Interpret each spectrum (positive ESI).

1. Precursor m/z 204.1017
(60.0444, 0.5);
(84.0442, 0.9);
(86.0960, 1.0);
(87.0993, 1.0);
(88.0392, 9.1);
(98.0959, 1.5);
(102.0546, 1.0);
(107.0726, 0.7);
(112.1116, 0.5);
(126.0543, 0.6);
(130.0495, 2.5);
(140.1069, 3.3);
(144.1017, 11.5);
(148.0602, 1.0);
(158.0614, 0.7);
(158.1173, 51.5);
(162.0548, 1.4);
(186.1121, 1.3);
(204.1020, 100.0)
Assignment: Best ion formula, uncertain: C12H14NO2+. Another ion of the same compound would help confirm this. Elutes at 428 s.

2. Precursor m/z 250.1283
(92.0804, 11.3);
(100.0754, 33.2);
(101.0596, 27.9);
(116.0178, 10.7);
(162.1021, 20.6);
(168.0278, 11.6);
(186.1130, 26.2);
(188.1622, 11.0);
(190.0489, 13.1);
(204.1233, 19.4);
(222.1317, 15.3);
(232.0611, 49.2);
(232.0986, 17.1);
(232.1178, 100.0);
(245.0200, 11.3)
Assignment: Best ion formula, uncertain: C10H20NO6+. (p = 0.89). Elutes at 427 s.
Peak formulas, by exact mass: 232.1178 = C10H18NO5+ loss of H2O; 204.1233 = C9H18NO4+ loss of CH2O2; 186.1130 = C9H16NO3+ loss of CH2O2 + H2O; 101.0596 = C5H9O2+; 100.0754 = C5H10NO+

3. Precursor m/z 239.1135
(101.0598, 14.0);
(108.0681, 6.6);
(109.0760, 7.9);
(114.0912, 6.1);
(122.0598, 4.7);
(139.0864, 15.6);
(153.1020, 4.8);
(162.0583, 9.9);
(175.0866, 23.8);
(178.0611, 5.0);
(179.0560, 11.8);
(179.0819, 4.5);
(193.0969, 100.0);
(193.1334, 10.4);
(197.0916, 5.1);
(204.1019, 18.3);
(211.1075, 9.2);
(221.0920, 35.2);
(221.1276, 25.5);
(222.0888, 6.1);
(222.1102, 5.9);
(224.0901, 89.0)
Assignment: Best ion formula, uncertain: C10H15N4O3+. Elutes at 425 s.

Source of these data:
Organism or sample type: Homo sapiens
Sample: treatment: vegan diet; extract: lyophilized; method: LC-MS/MS positive, data-dependent MS2 setting IE2; material: stool
Study: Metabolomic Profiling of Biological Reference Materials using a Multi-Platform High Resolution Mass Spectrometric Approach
